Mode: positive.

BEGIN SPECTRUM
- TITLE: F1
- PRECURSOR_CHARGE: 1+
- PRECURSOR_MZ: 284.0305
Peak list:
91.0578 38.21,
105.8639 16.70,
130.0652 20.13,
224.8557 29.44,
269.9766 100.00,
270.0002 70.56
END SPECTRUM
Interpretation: Likely inorganic or metal-containing ion. A better scan would help confirm this. Confidence 0.78. Eluted at 563 s.

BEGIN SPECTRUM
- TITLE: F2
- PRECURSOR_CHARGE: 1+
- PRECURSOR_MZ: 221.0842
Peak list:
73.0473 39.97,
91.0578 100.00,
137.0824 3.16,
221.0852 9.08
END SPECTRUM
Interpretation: Likely metal adduct ion. A better scan would help confirm this. Confidence 0.95. Eluted at 564 s.

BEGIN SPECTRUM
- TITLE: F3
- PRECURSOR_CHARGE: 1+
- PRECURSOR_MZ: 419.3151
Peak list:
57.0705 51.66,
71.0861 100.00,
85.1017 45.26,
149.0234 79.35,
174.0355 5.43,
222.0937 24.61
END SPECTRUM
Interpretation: Ion C26H43O4+, likely [M+H]+ of C26H42O4; structure open. Likely class: Benzene and substituted derivatives. Confidence 0.97. Eluted at 567 s.
Ranked candidates for C26H42O4 [M+H]+: Diisononyl phthalate, CC(C)CCCCCCOC(=O)c1ccccc1C(=O)OCCCCCCC(C)C 30%; Bis(3,5,5-trimethylhexyl) phthalate, CC(CCOC(=O)c1ccccc1C(=O)OCCC(C)CC(C)(C)C)CC(C)(C)C 5%; bis(2,4-dimethylheptyl) benzene-1,2-dicarboxylate, CCCC(C)CC(C)COC(=O)c1ccccc1C(=O)OCC(C)CC(C)CCC 3%; something else 62%
Assigned peaks: 57.0705 = C4H9+; 71.0861 = C5H11+; 85.1017 = C6H13+; 149.0234 = C8H5O3+

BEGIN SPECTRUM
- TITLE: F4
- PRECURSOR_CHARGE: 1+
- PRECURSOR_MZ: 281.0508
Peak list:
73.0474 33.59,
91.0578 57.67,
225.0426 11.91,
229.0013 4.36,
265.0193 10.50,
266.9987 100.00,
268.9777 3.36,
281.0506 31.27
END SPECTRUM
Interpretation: Likely siloxane background ion. Confidence 0.95. Eluted at 567 s.

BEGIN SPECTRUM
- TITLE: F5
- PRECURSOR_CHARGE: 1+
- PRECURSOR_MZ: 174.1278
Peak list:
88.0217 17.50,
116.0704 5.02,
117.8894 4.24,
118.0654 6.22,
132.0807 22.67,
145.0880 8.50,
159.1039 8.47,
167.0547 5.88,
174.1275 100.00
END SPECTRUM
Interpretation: Tentatively 2,2,4-Trimethyl-1,2-dihydroquinoline, CC1=CC(C)(C)Nc2ccccc21 (C12H15N, [M+H]+). Confidence 0.55. Eluted at 568 s.
Ranked candidates for C12H15N [M+H]+: 2,2,4-Trimethyl-1,2-dihydroquinoline, CC1=CC(C)(C)Nc2ccccc21 55%; something else 45%
Assigned peaks: 118.0654 = C8H8N+ (loss of C4H8); 132.0807 = C9H10N+ (loss of C3H6); 145.0880 = C10H11N+•; 159.1039 = C11H13N+•; 174.1275 = C12H16N+ precursor

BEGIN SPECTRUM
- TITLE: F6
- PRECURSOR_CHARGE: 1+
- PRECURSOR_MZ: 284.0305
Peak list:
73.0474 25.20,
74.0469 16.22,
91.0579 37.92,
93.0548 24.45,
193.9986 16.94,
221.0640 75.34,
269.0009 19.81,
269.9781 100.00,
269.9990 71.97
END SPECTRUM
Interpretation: Likely inorganic or metal-containing ion. A better scan would help confirm this. Confidence 0.78. Eluted at 568 s.

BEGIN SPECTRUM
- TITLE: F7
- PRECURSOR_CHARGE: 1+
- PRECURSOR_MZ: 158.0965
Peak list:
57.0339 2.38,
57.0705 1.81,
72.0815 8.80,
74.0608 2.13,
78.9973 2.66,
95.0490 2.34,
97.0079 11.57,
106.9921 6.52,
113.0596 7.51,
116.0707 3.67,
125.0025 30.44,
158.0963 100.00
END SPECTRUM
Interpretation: Composition C11H12N+; not identified further. Possibly formed in the source. Eluted at 570 s.

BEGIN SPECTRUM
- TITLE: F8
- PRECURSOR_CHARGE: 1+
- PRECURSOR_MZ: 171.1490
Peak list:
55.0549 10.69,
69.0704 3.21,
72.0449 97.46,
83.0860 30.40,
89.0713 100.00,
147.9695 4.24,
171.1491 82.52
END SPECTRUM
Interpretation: Ion C9H19N2O+, likely [M+H]+ of C9H18N2O; structure open. Confidence 0.90. Eluted at 571 s.
Ranked candidates for C9H18N2O [M+H]+: 3-Cyclohexyl-1,1-dimethylurea, CN(C)C(=O)NC1CCCCC1 28%; something else 72%
Assigned peaks: 55.0549 = C4H7+; 72.0449 = C3H6NO+ (loss of C6H13N); 83.0860 = C6H11+ (loss of C3H8N2O); 89.0713 = C3H9N2O+ (loss of C6H10); 171.1491 = C9H19N2O+ precursor

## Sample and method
Sample origin: Bacillus subtilis
Mass spectrometer: Q Exactive HF
Study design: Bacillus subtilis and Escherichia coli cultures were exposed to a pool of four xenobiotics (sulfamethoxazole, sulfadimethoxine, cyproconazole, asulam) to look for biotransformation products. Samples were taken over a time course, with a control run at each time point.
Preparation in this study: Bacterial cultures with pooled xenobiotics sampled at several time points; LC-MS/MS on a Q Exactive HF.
Sample: method: Q Exactive HF; treatment: control (no xenobiotics); time: time point 2
Study: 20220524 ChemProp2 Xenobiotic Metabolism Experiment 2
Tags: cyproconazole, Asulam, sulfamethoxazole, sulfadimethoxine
